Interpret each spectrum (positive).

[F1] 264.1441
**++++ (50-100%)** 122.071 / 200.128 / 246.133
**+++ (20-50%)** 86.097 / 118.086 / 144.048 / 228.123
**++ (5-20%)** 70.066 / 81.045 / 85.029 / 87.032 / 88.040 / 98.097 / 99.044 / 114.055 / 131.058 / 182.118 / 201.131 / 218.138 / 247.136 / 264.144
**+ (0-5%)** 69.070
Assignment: Tentative composition C11H22NO6+. Confidence 0.89. Observed at 0.4 min.
Annotated peaks: 69.070: C5H9+; 70.066: C4H8N+; 85.029: C4H5O2+; 86.097: C5H12N+; 88.040: C3H6NO2+; 98.097: C6H12N+; 99.044: C5H7O2+; 114.055: C5H8NO2+; 118.086: C5H12NO2+; 182.118: C10H16NO2+ (CH6O4 lost); 200.128: C10H18NO3+ (CH2O2 + H2O lost); 218.138: C10H20NO4+ (CH2O2 lost); 228.123: C11H18NO4+ (2 H2O lost); 246.133: C11H20NO5+ (H2O lost); 264.144: C11H22NO6+ precursor

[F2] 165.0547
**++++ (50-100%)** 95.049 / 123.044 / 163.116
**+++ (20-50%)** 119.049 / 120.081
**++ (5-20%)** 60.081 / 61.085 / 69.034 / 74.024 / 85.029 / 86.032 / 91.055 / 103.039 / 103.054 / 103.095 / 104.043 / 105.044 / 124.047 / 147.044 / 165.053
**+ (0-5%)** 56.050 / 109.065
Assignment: Precursor loses H2O to 147.044, C2H2O to 123.044, CH2O2 to 119.049, C2H2O3 to 91.055. Low-mass fragments fit 103.054 C8H7+, 95.049 C6H7O+, 91.055 C7H7+, 85.029 C4H5O2+, 69.034 C4H5O+, 60.081 C3H10N+. Observed at 0.3 min.

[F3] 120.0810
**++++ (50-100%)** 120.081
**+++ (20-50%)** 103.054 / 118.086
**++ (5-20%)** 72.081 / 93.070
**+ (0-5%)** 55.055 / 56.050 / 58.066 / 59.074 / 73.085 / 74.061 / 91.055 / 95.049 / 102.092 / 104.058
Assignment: Ion formula C8H10N+; adduct and structure open. May be an in-source fragment. Observed at 0.5 min.

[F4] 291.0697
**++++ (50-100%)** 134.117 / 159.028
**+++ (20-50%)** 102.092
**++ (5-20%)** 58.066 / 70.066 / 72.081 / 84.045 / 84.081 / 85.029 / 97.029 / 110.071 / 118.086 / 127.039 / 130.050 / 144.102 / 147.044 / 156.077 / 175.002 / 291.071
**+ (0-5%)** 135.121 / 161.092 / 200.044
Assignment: Tentatively Inosine, O=c1nc[nH]c2c1ncn2C1OC(CO)C(O)C1O or a related isomer (C10H12N4O5, [M+Na]+). Class: Purine nucleosides. Confidence 0.64. Observed at 0.4 min.
Possible structures for C10H12N4O5 [M+Na]+ (probability): 31% Inosine, O=c1nc[nH]c2c1ncn2C1OC(CO)C(O)C1O; 3% O=C1N=CN=C2C1C=NN2C1OC(CO)C(O)C1O; 66% none of these
Annotated peaks: 58.066: C3H8N+; 70.066: C4H8N+; 72.081: C4H10N+; 84.045: C4H6NO+; 84.081: C5H10N+; 85.029: C4H5O2+; 97.029: C5H5O2+; 110.071: C5H8N3+; 127.039: C6H7O3+; 130.050: C5H8NO3+; 156.077: C6H10N3O2+; 159.028: C5H4N4NaO+; 200.044: C8H7N3NaO2+ (C2H5NO3 lost); 291.071: C10H12N4NaO5+ precursor

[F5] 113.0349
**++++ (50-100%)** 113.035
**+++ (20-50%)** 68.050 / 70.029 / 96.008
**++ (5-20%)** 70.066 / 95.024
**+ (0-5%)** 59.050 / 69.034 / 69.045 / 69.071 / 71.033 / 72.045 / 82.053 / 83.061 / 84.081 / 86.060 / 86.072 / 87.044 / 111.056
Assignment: C4H5N2O2+; most likely C4H4N2O2 as [M+H]+. No structure assigned. Confidence 0.88. Observed at 0.4 min.
Possible structures for C4H4N2O2 [M+H]+ (probability): 23% Uracil, O=c1cc[nH]c(=O)[nH]1; 77% none of these
Annotated peaks: 69.045: C3H5N2+ (CO2 lost); 70.029: C3H4NO+ (HNCO lost); 95.024: C4H3N2O+ (H2O lost); 96.008: C4H2NO2+ (NH3 lost); 113.035: C4H5N2O2+ precursor

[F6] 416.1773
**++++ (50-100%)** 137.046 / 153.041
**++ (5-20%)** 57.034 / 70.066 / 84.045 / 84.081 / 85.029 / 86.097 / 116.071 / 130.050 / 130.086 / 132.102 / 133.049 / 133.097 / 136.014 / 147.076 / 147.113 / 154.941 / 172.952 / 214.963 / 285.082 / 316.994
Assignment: Low-mass fragments fit 147.113 C6H15N2O2+, 147.076 C5H11N2O3+, 133.097 C5H13N2O2+, 130.050 C5H8NO3+, 116.071 C5H10NO2+, 86.097 C5H12N+, 85.029 C4H5O2+, 84.081 C5H10N+, 84.045 C4H6NO+, 70.066 C4H8N+, 57.034 C3H5O+. Ranked ion formulas (unconfirmed): C16H26N5O8+ (90% of fragment height). Observed at 0.5 min.

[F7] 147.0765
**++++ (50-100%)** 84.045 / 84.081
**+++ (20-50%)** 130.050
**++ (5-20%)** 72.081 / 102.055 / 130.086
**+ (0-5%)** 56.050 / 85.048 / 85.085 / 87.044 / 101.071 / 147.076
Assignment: [M+H]+ of C5H10N2O3, probably Glutamine, NC(=O)CCC(N)C(=O)O. Class: Carboxylic acids and derivatives. Confidence 0.89. Observed at 0.4 min.
Possible structures for C5H10N2O3 [M+H]+ (probability): 89% Glutamine, NC(=O)CCC(N)C(=O)O; 11% none of these
Annotated peaks: 72.081: C4H10N+ (CHNO3 lost); 84.045: C4H6NO+ (CH5NO2 lost); 102.055: C4H8NO2+ (CH3NO lost); 130.050: C5H8NO3+ (NH3 lost); 147.076: C5H11N2O3+ precursor

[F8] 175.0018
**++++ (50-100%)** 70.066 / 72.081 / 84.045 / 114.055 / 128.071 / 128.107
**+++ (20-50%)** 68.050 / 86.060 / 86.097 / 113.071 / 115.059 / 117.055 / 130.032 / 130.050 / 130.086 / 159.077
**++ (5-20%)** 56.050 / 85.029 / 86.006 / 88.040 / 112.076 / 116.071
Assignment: Unassigned. Observed at 0.4 min.

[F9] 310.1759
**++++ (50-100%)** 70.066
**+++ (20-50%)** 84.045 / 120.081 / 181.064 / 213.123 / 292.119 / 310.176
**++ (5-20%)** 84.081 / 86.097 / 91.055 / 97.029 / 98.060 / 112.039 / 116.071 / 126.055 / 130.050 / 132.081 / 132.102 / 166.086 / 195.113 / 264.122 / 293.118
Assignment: Tentatively Pro-Pro-Pro, O=C(O)C1CCCN1C(=O)C1CCCN1C(=O)C1CCCN1 or a related isomer (C15H23N3O4, [M+H]+). Confidence 0.67. Observed at 0.5 min.
Possible structures for C15H23N3O4 [M+H]+ (probability): 67% Pro-Pro-Pro, O=C(O)C1CCCN1C(=O)C1CCCN1C(=O)C1CCCN1; 33% none of these
Annotated peaks: 70.066: C4H8N+; 84.045: C4H6NO+; 84.081: C5H10N+; 86.097: C5H12N+; 91.055: C7H7+; 97.029: C5H5O2+; 98.060: C5H8NO+; 112.039: C5H6NO2+; 116.071: C5H10NO2+; 120.081: C8H10N+; 126.055: C6H8NO2+; 130.050: C5H8NO3+; 132.081: C9H10N+; 132.102: C6H14NO2+; 166.086: C9H12NO2+; 195.113: C10H15N2O2+; 213.123: C10H17N2O3+ (C5H7NO lost); 264.122: C14H18NO4+ (CH6N2 lost); 310.176: C15H24N3O4+ precursor

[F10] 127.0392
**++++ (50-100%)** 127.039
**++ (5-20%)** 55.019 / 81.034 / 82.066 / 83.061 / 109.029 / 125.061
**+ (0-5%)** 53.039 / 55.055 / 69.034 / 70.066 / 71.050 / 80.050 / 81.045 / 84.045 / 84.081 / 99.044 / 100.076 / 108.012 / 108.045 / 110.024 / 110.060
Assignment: Precursor loses H2O to 109.029, CO to 99.044, CH2O2 to 81.034, C2H2O3 to 53.039. Low-mass fragments fit 99.044 C5H7O2+, 81.045 C4H5N2+, 81.034 C5H5O+, 71.050 C4H7O+, 69.034 C4H5O+, 55.055 C4H7+, 55.019 C3H3O+, 53.039 C4H5+. Observed at 0.4 min.

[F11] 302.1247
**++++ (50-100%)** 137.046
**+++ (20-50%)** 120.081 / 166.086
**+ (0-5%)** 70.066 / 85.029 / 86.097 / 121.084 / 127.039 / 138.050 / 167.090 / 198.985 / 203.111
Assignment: Low-mass fragments fit 120.081 C8H10N+. Ranked ion formulas (unconfirmed): C14H24NO2S2+ (86% of fragment height). Observed at 0.5 min.

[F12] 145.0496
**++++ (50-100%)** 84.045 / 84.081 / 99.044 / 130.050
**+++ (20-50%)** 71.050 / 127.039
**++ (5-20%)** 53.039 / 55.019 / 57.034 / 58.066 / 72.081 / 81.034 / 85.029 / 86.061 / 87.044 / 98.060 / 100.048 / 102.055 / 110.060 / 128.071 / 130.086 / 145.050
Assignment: Precursor loses H2O to 127.039, CH2O2 to 99.044, C2H4O2 to 85.029, C2H2O3 to 71.050. Low-mass fragments fit 99.044 C5H7O2+, 87.044 C4H7O2+, 85.029 C4H5O2+, 84.045 C4H6NO+, 81.034 C5H5O+, 71.050 C4H7O+, 57.034 C3H5O+, 55.019 C3H3O+, 53.039 C4H5+. Observed at 0.4 min.

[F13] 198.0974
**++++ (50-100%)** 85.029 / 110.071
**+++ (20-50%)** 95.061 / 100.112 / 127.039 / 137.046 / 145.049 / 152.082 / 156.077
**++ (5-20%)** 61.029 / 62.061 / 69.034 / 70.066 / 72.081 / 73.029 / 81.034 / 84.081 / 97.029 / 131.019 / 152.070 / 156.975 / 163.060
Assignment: Tentative composition C6H16NO6+. Observed at 0.4 min.

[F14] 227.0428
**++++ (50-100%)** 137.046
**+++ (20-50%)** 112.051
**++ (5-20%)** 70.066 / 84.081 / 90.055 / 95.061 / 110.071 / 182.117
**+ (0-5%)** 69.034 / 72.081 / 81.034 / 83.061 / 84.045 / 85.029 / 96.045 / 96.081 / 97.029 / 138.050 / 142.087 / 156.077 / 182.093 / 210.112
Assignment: Low-mass fragments fit 112.051 C4H6N3O+, 110.071 C5H8N3+, 90.055 C3H8NO2+, 70.066 C4H8N+. Observed at 0.4 min.

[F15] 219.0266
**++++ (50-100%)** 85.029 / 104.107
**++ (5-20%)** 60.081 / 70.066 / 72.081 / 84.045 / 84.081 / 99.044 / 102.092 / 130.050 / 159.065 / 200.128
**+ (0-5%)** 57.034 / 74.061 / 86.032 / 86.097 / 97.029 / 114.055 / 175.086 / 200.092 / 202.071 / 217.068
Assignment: Tentative composition C6H12KO6+. Observed at 0.4 min.

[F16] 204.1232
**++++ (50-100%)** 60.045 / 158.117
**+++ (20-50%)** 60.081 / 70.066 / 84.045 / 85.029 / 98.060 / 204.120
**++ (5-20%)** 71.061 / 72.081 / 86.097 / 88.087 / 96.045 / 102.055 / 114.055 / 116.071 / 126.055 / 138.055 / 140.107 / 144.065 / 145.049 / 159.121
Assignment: Ion formula C9H18NO4+; adduct and structure open. Class: Carboxylic acids and derivatives. This scan alone may not settle the call. Confidence 0.97. Observed at 0.5 min.
Annotated peaks: 60.045: C2H6NO+; 60.081: C3H10N+; 70.066: C4H8N+; 72.081: C4H10N+; 84.045: C4H6NO+; 85.029: C4H5O2+; 86.097: C5H12N+; 96.045: C5H6NO+; 98.060: C5H8NO+; 102.055: C4H8NO2+; 114.055: C5H8NO2+ (C4H10O2 lost); 116.071: C5H10NO2+ (C4H8O2 lost); 126.055: C6H8NO2+ (C3H10O2 lost); 138.055: C7H8NO2+ (C2H10O2 lost); 140.107: C8H14NO+ (CH2O2 + H2O lost); 144.065: C6H10NO3+ (C3H8O lost); 145.049: C6H9O4+ (C3H9N lost); 158.117: C8H16NO2+ (CH2O2 lost)

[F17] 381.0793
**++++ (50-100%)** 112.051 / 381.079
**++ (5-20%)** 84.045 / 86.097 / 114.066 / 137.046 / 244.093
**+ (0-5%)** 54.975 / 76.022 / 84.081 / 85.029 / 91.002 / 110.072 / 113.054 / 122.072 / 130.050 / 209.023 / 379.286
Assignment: Low-mass fragments fit 114.066 C4H8N3O+, 112.051 C4H6N3O+, 86.097 C5H12N+, 84.045 C4H6NO+. Ranked ion formulas (unconfirmed): C11H18N4O9P+ (86% of fragment height). Observed at 0.4 min.

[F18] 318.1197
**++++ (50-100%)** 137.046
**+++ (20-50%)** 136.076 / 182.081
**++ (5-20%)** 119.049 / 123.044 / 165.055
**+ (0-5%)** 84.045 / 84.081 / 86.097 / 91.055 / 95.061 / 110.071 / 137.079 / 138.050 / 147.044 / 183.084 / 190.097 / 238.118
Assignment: Unassigned. Observed at 0.4 min.

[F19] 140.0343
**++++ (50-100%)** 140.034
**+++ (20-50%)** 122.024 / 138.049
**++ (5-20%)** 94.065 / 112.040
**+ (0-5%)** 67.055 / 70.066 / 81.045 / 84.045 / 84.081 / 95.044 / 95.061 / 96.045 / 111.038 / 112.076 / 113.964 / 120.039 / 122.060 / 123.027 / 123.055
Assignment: Tentative composition C6H6NO3+. The call may need more than this one scan. Observed at 0.4 min.

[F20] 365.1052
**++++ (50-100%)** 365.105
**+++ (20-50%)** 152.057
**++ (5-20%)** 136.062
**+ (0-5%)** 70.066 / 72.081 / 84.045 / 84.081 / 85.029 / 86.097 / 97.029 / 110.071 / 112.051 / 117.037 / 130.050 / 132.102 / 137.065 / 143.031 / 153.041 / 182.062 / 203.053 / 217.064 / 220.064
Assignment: Precursor loses C6H10O5 to 203.053. Low-mass fragments fit 130.050 C5H8NO3+, 112.051 C4H6N3O+, 97.029 C5H5O2+, 86.097 C5H12N+, 85.029 C4H5O2+, 84.081 C5H10N+, 84.045 C4H6NO+, 70.066 C4H8N+. Observed at 0.4 min.

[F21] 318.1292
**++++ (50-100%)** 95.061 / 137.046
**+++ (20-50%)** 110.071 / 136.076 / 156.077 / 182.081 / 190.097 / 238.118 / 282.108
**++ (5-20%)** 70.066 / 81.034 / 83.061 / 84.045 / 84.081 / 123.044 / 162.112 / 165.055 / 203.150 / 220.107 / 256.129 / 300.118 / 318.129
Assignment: Tentative composition C12H20N3O7+. The call may need more than this one scan. Confidence 0.73. Observed at 0.4 min.
Possible structures for C12H19N3O7 [M+H]+ (probability): 14% N-(1-Deoxy-1-fructosyl)histidine, O=C(O)C(Cc1c[nH]cn1)NCC1(O)OC(CO)C(O)C1O; 12% <small>D</small>-Fructose-<small>L</small>-histidine, O=C(O)C(Cc1cnc[nH]1)NCC(=O)C(O)C(O)C(O)CO; 3% O=C(O)C(Cc1cnc[nH]1)NCC1(O)OCC(O)C(O)C1O; 71% none of these
Annotated peaks: 70.066: C4H8N+; 81.034: C5H5O+; 83.061: C4H7N2+; 84.045: C4H6NO+; 84.081: C5H10N+; 95.061: C5H7N2+; 110.071: C5H8N3+; 123.044: C7H7O2+; 136.076: C8H10NO+; 137.046: C4H9O5+; 156.077: C6H10N3O2+; 162.112: C7H16NO3+; 165.055: C9H9O3+; 182.081: C9H12NO3+; 190.097: C10H12N3O+; 220.107: C11H14N3O2+ (CH6O5 lost); 238.118: C11H16N3O3+ (CH4O4 lost); 256.129: C11H18N3O4+ (CH2O3 lost); 282.108: C12H16N3O5+ (2 H2O lost); 300.118: C12H18N3O6+ (H2O lost); 318.129: C12H20N3O7+ precursor

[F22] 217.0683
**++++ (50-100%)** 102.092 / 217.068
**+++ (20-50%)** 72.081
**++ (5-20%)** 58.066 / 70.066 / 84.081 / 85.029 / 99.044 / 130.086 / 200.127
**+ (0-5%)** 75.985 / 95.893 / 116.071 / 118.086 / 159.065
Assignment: Low-mass fragments fit 70.066 C4H8N+. Observed at 0.4 min.

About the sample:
Organism: Mus musculus
MS platform: Q Exactive Plus
Time: 17 days after infection
Material: liver
Method: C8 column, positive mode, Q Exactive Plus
Strain: C3H/HeJ
Health: acute Chagas disease
Treatment: infected, benznidazole
Title: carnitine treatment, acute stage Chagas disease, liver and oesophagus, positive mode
